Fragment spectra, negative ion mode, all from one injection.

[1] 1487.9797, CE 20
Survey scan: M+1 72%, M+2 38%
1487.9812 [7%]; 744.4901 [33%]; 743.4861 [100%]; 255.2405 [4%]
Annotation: Ion formula C80H145O20P2-; adduct and structure open. This ion alone may not settle the call. Some main peaks are unassigned, so the spectrum may be mixed. It comes off at 3.7 min.

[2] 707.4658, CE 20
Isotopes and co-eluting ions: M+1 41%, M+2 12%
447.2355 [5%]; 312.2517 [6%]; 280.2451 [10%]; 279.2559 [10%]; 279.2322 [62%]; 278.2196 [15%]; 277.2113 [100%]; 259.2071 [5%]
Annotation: Ion formula C40H68O8P-; adduct and structure open. A better scan would help confirm this. It comes off at 3.7 min.

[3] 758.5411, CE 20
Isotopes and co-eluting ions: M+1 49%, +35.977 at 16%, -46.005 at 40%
713.5152 [100%] = C40H73O10- loss of CH3NO; 712.5281 [89%]; 712.4374 [9%]; 550.4976 [23%] = C38H64NO-; 533.4990 [13%] = C38H63N-•; 497.2780 [11%]; 296.2647 [13%]; 283.2729 [14%]; 279.2072 [15%]; 277.2217 [13%]; 270.2596 [20%]; 270.2431 [15%] = C16H32NO2-; 253.2180 [32%] = C16H29O2-; 235.2144 [14%]; 127.0189 [27%]; 119.0428 [11%]; 113.0279 [12%]; 101.0233 [15%] = C4H5O3-
Annotation: Ion formula C41H76NO11-; adduct and structure open. A better scan would help confirm this. Confidence 0.96. It comes off at 3.8 min.

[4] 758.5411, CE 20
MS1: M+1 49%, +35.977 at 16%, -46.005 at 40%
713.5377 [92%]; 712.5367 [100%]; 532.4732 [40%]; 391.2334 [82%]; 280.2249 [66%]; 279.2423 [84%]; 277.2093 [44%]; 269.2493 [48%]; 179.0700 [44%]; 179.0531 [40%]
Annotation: Ion formula C41H76NO11-; adduct and structure open. It comes off at 3.8 min.

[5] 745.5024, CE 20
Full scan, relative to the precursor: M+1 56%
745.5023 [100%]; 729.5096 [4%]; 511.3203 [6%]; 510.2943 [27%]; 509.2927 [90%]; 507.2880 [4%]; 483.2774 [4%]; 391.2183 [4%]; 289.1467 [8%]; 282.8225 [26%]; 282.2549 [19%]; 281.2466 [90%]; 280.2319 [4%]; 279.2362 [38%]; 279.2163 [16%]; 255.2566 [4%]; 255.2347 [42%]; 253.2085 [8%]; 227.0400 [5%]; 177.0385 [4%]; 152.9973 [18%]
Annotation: Tentative composition C40H74O10P-. A better scan would help confirm this. It comes off at 3.9 min.

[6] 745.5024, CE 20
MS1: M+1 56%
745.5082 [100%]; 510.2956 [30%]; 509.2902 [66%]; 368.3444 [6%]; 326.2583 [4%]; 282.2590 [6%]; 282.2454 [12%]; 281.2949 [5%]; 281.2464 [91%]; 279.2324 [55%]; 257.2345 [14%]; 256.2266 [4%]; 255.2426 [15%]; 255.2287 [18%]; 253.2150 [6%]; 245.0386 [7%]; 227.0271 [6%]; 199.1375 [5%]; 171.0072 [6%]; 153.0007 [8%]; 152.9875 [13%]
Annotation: Formula: undetermined. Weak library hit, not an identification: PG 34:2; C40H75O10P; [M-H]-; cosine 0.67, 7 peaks. It comes off at 3.9 min.

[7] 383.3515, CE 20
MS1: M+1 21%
383.3521 [78%] = precursor; 365.3521 [4%]; 339.3449 [12%]; 338.3501 [28%]; 337.3465 [100%] = C23H45O- loss of CH2O2; 335.3278 [12%]
Annotation: Ion formula C24H47O3-; adduct and structure open. A better scan would help confirm this. Confidence 0.97. It comes off at 4.0 min.

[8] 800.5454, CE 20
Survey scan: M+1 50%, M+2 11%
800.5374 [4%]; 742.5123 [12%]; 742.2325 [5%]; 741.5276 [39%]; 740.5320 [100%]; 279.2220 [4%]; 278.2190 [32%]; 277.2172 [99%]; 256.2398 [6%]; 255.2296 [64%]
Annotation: Ion formula C43H79NO10P-; adduct and structure open. It comes off at 4.0 min.

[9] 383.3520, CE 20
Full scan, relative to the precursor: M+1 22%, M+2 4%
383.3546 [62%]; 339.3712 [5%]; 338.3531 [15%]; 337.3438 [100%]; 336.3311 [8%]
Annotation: Ion formula C24H47O3-; adduct and structure open. A better scan would help confirm this. It comes off at 4.0 min.

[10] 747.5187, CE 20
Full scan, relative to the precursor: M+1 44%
747.5190 [60%] = precursor; 283.2471 [6%]; 282.2522 [12%]; 281.2459 [56%]; 256.2356 [12%]; 255.2332 [100%] = C16H31O2-; 171.0091 [6%]; 154.1318 [6%]; 152.9980 [7%]
Annotation: C40H76O10P-; most likely C40H77O10P as [M-H]-. No structure assigned. Class: Glycerophospholipids. A better scan would help confirm this. Confidence 0.93. It comes off at 4.0 min.

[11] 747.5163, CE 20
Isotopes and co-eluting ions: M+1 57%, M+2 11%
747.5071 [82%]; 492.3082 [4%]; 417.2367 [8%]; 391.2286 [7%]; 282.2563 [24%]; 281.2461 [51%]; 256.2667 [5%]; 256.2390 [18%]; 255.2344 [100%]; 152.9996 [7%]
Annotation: Formula: undetermined. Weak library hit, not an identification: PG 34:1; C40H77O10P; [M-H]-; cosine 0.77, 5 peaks. It comes off at 4.1 min.

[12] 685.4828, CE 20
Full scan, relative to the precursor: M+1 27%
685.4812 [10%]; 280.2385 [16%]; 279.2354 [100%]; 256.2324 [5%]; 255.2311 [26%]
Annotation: Ion formula C38H70O8P-; adduct and structure open. A better scan would help confirm this. It comes off at 4.1 min.

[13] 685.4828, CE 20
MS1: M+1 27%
685.4788 [13%] = precursor; 281.2509 [7%]; 280.2503 [5%]; 280.2329 [7%]; 279.2334 [100%] = C18H31O2-; 257.1796 [5%]; 256.2261 [5%]; 255.2316 [35%] = C16H31O2-
Annotation: C38H70O8P-; most likely C38H71O8P as [M-H]-. No structure assigned. Class: Glycerophospholipids. A better scan would help confirm this. Confidence 0.92. It comes off at 4.1 min.

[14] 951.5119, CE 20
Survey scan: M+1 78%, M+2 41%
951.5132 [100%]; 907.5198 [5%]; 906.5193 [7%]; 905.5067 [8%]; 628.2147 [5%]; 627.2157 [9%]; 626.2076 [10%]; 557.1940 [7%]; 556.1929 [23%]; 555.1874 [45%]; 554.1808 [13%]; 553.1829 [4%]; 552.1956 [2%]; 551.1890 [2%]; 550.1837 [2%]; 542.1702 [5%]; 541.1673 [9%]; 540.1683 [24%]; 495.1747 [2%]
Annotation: Losses from the precursor: CO2 to 907.5198, CH2O2 to 905.5067. Formula: undetermined. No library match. It comes off at 4.4 min.

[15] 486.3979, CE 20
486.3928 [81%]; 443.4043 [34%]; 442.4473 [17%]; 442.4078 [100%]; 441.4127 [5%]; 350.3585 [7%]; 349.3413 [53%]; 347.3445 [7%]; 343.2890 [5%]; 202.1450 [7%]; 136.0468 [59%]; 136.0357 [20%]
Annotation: Ion formula C31H52NO3-; adduct and structure open. A better scan would help confirm this. It comes off at 4.4 min.

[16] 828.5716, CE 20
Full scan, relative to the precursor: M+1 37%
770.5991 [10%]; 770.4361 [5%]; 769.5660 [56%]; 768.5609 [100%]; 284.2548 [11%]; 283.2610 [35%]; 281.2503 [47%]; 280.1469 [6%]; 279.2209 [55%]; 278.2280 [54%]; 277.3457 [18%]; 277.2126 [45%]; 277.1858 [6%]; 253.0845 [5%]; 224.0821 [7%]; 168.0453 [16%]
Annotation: Tentative composition C45H83NO10P-. It comes off at 4.4 min.

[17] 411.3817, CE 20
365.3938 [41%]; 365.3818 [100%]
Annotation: Ion formula C26H51O3-; adduct and structure open. A better scan would help confirm this. It comes off at 4.4 min.

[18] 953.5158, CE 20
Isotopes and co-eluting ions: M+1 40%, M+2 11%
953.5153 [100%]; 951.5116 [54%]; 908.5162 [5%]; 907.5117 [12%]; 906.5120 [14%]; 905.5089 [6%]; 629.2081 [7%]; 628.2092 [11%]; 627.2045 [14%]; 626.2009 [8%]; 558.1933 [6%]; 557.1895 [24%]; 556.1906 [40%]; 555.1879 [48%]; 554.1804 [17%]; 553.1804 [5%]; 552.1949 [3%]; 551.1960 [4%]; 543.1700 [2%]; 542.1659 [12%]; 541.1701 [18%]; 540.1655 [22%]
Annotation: Losses from the precursor: CH2O2 to 907.5117, CH4S to 905.5089. Formula: undetermined. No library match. It comes off at 4.5 min.

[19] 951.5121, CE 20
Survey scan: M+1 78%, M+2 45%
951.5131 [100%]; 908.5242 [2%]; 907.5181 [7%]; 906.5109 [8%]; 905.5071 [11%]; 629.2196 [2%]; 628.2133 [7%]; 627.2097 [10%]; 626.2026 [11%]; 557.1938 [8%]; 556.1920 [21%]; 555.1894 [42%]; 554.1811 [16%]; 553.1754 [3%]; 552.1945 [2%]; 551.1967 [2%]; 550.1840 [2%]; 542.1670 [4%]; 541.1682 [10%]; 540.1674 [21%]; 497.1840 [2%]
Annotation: Losses from the precursor: CO2 to 907.5181, CH2O2 to 905.5071. Formula: undetermined. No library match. It comes off at 4.5 min.

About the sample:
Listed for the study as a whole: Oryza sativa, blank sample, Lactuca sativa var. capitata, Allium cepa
Acquired on: Waters Xevo G2 Q-Tof
Sample metadata: organism: Allium fistulosum; cultivar: Kujou futonegi; growth med: soil (promix and vermiculite)
Title: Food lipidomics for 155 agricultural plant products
